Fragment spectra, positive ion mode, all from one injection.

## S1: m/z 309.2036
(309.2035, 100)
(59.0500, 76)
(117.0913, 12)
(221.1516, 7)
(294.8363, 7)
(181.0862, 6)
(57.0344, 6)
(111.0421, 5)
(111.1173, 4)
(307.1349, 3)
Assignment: Tentatively 2,2,4-Trimethyl-1,3-pentadienol diisobutyrate, CC(C)C(=O)OCC(C)(C)C(OC(=O)C(C)C)C(C)C (C16H30O4, [M+Na]+). RT 27.8 min.
Annotated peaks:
- 57.0344 C3H5O+
- 59.0500 C3H7O+
- 111.0421 C4H8NaO2+
- 111.1173 C8H15+
- 117.0913 C6H13O2+
- 221.1516 C12H22NaO2+
- 309.2035 C16H30NaO4+ (precursor)
Possible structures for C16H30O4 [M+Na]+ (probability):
- 2,2,4-Trimethyl-1,3-pentadienol diisobutyrate, CC(C)C(=O)OCC(C)(C)C(OC(=O)C(C)C)C(C)C: 52%
- not listed: 48%

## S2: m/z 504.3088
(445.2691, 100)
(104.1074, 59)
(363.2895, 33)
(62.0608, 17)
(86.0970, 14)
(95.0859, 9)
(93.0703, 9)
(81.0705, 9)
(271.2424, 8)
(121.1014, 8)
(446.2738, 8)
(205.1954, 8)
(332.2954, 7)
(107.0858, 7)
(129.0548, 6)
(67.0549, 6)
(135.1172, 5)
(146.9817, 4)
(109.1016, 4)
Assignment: Best ion formula, uncertain: C25H47NO7P+. RT 27.8 min.
Annotated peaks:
- 62.0608 C2H8NO+
- 67.0549 C5H7+
- 81.0705 C6H9+
- 86.0970 C5H12N+
- 93.0703 C7H9+
- 95.0859 C7H11+
- 104.1074 C5H14NO+
- 107.0858 C8H11+
- 109.1016 C8H13+
- 121.1014 C9H13+
- 129.0548 C6H9O3+
- 135.1172 C10H15+
- 205.1954 C15H25+
- 271.2424 C20H31+
- 332.2954 C22H38NO+
- 363.2895 C23H39O3+

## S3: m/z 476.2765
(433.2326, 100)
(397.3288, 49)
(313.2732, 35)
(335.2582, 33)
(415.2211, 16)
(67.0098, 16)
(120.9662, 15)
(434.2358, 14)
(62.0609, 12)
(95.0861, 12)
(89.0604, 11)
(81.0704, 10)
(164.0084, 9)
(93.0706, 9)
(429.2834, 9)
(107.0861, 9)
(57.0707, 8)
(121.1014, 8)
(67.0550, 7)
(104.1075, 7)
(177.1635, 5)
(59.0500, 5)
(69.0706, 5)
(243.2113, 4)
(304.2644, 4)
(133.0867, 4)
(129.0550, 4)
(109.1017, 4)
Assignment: Best ion formula, uncertain: C21H44NNaO7P+. RT 27.8 min.

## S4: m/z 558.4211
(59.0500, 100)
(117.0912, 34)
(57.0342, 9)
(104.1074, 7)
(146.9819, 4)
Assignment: Tentatively PPG (9), CC(O)COC(C)COC(C)COC(C)COC(C)COC(C)COC(C)COC(C)COC(C)CO (C27H56O10, [M+NH4]+). RT 27.8 min.
Annotated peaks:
- 57.0342 C3H5O+
- 59.0500 C3H7O+
- 117.0912 C6H13O2+
Possible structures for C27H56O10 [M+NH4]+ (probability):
- PPG (9), CC(O)COC(C)COC(C)COC(C)COC(C)COC(C)COC(C)COC(C)COC(C)CO: 57%
- not listed: 43%

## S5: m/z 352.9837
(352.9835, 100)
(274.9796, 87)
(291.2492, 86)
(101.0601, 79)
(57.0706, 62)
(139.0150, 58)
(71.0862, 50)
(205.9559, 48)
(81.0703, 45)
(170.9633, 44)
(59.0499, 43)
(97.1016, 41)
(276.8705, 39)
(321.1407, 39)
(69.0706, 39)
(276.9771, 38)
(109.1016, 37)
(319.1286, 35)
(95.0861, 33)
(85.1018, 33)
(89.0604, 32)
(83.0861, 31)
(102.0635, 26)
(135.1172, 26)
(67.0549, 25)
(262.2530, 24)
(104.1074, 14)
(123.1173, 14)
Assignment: Small ions: 135.1172 C10H15+, 123.1173 C9H15+, 109.1016 C8H13+, 104.1074 C5H14NO+, 101.0601 C5H9O2+, 97.1016 C7H13+, 95.0861 C7H11+, 89.0604 C4H9O2+, 85.1018 C6H13+, 83.0861 C6H11+, 81.0703 C6H9+, 71.0862 C5H11+. No confident formula. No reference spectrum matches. RT 27.9 min.

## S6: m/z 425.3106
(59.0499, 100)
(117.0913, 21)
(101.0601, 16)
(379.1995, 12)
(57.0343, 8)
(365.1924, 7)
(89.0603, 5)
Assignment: Likely PPG (7), CC(O)COC(C)COC(C)COC(C)COC(C)COC(C)COC(C)CO (C21H44O8, [M+H]+). RT 27.9 min.
Annotated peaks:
- 57.0343 C3H5O+
- 59.0499 C3H7O+
- 89.0603 C4H9O2+ from *COC(C)CO
- 101.0601 C5H9O2+
- 117.0913 C6H13O2+
Possible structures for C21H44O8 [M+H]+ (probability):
- PPG (7), CC(O)COC(C)COC(C)COC(C)COC(C)COC(C)COC(C)CO: 71%
- not listed: 29%

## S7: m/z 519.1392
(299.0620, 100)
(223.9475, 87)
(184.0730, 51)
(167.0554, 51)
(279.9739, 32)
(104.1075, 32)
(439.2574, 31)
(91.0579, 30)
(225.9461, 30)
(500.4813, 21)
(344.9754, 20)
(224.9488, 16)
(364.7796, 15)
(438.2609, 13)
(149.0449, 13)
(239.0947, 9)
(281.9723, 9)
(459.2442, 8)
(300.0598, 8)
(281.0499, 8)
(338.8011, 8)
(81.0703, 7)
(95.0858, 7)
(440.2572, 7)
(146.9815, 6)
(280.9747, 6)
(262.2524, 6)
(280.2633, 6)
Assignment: Likely metal adduct ion. A better scan would help confirm this. RT 27.9 min.

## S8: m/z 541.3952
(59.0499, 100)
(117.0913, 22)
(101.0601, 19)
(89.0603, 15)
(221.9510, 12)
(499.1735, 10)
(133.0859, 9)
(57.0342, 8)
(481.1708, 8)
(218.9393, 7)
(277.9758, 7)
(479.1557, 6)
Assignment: Tentatively PPG (9), CC(O)COC(C)COC(C)COC(C)COC(C)COC(C)COC(C)COC(C)COC(C)CO (C27H56O10, [M+H]+). Likely class: Organooxygen compounds. RT 27.9 min.
Annotated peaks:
- 57.0342 C3H5O+
- 59.0499 C3H7O+
- 89.0603 C4H9O2+
- 101.0601 C5H9O2+
- 117.0913 C6H13O2+
- 133.0859 C6H13O3+
Possible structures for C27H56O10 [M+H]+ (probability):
- PPG (9), CC(O)COC(C)COC(C)COC(C)COC(C)COC(C)COC(C)COC(C)COC(C)CO: 50%
- not listed: 50%

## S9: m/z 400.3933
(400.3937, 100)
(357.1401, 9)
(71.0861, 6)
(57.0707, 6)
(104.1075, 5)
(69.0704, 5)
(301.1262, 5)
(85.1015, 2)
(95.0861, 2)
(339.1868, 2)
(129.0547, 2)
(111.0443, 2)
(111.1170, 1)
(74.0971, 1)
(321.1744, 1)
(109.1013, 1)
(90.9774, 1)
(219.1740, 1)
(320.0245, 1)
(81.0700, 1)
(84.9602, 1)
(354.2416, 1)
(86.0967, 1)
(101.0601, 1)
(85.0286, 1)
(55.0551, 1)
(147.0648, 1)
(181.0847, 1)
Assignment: Small ions: 129.0547 C6H9O3+, 111.1170 C8H15+, 111.0443 C6H7O2+, 109.1013 C8H13+, 104.1075 C5H14NO+, 101.0601 C5H9O2+, 95.0861 C7H11+, 86.0967 C5H12N+, 85.1015 C6H13+, 85.0286 C4H5O2+, 81.0700 C6H9+, 74.0971 C4H12N+, 71.0861 C5H11+, 69.0704 C5H9+. No confident formula. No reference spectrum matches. RT 27.9 min.

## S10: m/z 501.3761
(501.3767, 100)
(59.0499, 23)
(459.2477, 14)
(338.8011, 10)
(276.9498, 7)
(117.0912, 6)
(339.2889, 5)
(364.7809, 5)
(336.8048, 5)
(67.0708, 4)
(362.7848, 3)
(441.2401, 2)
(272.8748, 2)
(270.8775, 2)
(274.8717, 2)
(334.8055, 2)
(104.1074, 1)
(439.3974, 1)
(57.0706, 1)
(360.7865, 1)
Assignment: Best ion formula, uncertain: C26H54NaO7+. Another ion of the same compound would help confirm this. RT 27.9 min.

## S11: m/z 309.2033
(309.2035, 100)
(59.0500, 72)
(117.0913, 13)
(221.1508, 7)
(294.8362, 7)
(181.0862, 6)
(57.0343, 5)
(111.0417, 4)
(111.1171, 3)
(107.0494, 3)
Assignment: Tentatively 2,2,4-Trimethyl-1,3-pentadienol diisobutyrate, CC(C)C(=O)OCC(C)(C)C(OC(=O)C(C)C)C(C)C (C16H30O4, [M+Na]+). RT 27.9 min.
Annotated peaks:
- 57.0343 C3H5O+
- 59.0500 C3H7O+
- 107.0494 C7H7O+
- 111.0417 C4H8NaO2+
- 111.1171 C8H15+
- 117.0913 C6H13O2+
- 309.2035 C16H30NaO4+ (precursor)
Possible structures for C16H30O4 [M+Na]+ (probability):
- 2,2,4-Trimethyl-1,3-pentadienol diisobutyrate, CC(C)C(=O)OCC(C)(C)C(OC(=O)C(C)C)C(C)C: 52%
- not listed: 48%

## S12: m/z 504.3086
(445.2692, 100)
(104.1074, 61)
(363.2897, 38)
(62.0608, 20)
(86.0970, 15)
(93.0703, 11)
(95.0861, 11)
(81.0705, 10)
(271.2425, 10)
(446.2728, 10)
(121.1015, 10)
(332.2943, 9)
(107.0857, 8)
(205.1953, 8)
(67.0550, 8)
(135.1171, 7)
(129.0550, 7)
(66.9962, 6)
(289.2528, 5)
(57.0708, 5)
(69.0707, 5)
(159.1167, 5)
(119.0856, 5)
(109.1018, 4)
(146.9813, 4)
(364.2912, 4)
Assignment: Best ion formula, uncertain: C25H47NO7P+. RT 27.9 min.
Annotated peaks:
- 57.0708 C4H9+
- 62.0608 C2H8NO+
- 67.0550 C5H7+
- 69.0707 C5H9+
- 81.0705 C6H9+
- 86.0970 C5H12N+
- 93.0703 C7H9+
- 95.0861 C7H11+
- 104.1074 C5H14NO+
- 107.0857 C8H11+
- 109.1018 C8H13+
- 119.0856 C9H11+
- 121.1015 C9H13+
- 129.0550 C6H9O3+
- 135.1171 C10H15+
- 159.1167 C12H15+
- 205.1953 C15H25+
- 271.2425 C20H31+
- 289.2528 C20H33O+
- 363.2897 C23H39O3+

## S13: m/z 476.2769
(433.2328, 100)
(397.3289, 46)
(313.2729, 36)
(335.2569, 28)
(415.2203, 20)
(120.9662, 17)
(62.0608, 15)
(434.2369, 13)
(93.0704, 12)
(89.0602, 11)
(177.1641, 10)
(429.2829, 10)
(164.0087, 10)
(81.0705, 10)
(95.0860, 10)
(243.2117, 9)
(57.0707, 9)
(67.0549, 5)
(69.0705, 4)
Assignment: A weak lead: LPE 16:0, C21H44NO7P, [M+Na]+. RT 27.9 min.
Annotated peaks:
- 57.0707 C4H9+
- 62.0608 C2H8NO+
- 67.0549 C5H7+
- 69.0705 C5H9+
- 81.0705 C6H9+
- 89.0602 C4H9O2+
- 93.0704 C7H9+
- 95.0860 C7H11+
- 164.0087 C2H8NNaO4P+
- 177.1641 C13H21+
- 243.2117 C18H27+
- 335.2569 C19H36NaO3+
- 433.2328 C19H39NaO7P+

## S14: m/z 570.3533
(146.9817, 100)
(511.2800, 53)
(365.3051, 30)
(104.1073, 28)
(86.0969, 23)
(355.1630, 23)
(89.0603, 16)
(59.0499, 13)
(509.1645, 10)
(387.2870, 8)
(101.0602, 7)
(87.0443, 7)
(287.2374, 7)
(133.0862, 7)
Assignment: Likely formula C28H54NO7P ([M+Na]+, ion C28H54NNaO7P+). Likely class: Glycerophospholipids. RT 27.9 min.
Annotated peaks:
- 59.0499 C3H7O+
- 86.0969 C5H12N+
- 87.0443 C4H7O2+
- 101.0602 C5H9O2+
- 104.1073 C5H14NO+
- 146.9817 C2H5NaO4P+
- 287.2374 C20H31O+
- 365.3051 C23H41O3+
- 511.2800 C25H45NaO7P+

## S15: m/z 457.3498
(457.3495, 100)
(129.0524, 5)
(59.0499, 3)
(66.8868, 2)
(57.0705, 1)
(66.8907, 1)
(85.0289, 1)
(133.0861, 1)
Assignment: Small ions: 133.0861 C6H13O3+, 85.0289 C4H5O2+, 57.0705 C4H9+. No confident formula. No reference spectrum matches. RT 27.9 min.

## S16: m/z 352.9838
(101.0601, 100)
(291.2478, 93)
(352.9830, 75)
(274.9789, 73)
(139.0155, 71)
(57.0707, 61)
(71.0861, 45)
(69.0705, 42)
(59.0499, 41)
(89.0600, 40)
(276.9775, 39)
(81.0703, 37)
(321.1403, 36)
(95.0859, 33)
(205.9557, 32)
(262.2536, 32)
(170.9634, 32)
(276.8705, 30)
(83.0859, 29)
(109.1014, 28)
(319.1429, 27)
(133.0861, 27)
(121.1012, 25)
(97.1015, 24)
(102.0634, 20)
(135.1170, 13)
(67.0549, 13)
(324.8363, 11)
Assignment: Small ions: 135.1170 C10H15+, 133.0861 C6H13O3+, 121.1012 C9H13+, 109.1014 C8H13+, 101.0601 C5H9O2+, 97.1015 C7H13+, 95.0859 C7H11+, 89.0600 C4H9O2+, 83.0859 C6H11+, 81.0703 C6H9+, 71.0861 C5H11+, 69.0705 C5H9+, 67.0549 C5H7+. No confident formula. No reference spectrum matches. RT 28.0 min.

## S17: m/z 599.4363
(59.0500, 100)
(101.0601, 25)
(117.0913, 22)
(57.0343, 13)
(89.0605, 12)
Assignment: [M+H]+ of C30H62O11; a weak lead is CC(O)COC(C)COC(C)COC(C)COC(C)COCC(C)OCC(C)OCC(C)OCC(C)OCC(C)O or something close to it. Likely class: Organooxygen compounds. RT 28.0 min.
Annotated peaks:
- 57.0343 C3H5O+
- 59.0500 C3H7O+
- 89.0605 C4H9O2+
- 101.0601 C5H9O2+
- 117.0913 C6H13O2+
Possible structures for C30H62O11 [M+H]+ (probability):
- PPG (10), CC(O)COC(C)COC(C)COC(C)COC(C)COC(C)COC(C)COC(C)COC(C)COC(C)CO: 30%
- CC(O)COC(C)COC(C)COC(C)COC(C)COCC(C)OCC(C)OCC(C)OCC(C)OCC(C)O: 13%
- not listed: 57%

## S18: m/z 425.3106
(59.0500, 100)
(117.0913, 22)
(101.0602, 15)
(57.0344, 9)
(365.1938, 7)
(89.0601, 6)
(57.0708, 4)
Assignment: Likely PPG (7), CC(O)COC(C)COC(C)COC(C)COC(C)COC(C)COC(C)CO (C21H44O8, [M+H]+). Likely class: Organooxygen compounds. RT 28.0 min.
Annotated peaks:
- 57.0344 C3H5O+
- 57.0708 C4H9+
- 59.0500 C3H7O+
- 89.0601 C4H9O2+ from *COC(C)CO
- 101.0602 C5H9O2+
- 117.0913 C6H13O2+
Possible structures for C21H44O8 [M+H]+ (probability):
- PPG (7), CC(O)COC(C)COC(C)COC(C)COC(C)COC(C)COC(C)CO: 71%
- not listed: 29%

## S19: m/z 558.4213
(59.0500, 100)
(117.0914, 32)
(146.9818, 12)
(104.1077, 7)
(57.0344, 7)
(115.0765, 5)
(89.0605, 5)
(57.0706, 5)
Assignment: Tentatively PPG (9), CC(O)COC(C)COC(C)COC(C)COC(C)COC(C)COC(C)COC(C)COC(C)CO (C27H56O10, [M+NH4]+). Likely class: Organooxygen compounds. RT 28.0 min.
Annotated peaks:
- 57.0344 C3H5O+
- 57.0706 C4H9+
- 59.0500 C3H7O+
- 89.0605 C4H9O2+
- 115.0765 C6H11O2+
- 117.0914 C6H13O2+
Possible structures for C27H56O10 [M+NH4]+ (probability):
- PPG (9), CC(O)COC(C)COC(C)COC(C)COC(C)COC(C)COC(C)COC(C)COC(C)CO: 57%
- not listed: 43%

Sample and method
Organism or sample type: Bathymodiolus gladius
Acquired on: Q Exactive
Preparation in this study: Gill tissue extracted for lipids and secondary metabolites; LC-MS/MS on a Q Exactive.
Material: gill tissue
Data set: Bathymodiolus comp
Tags: metabolomics
Repository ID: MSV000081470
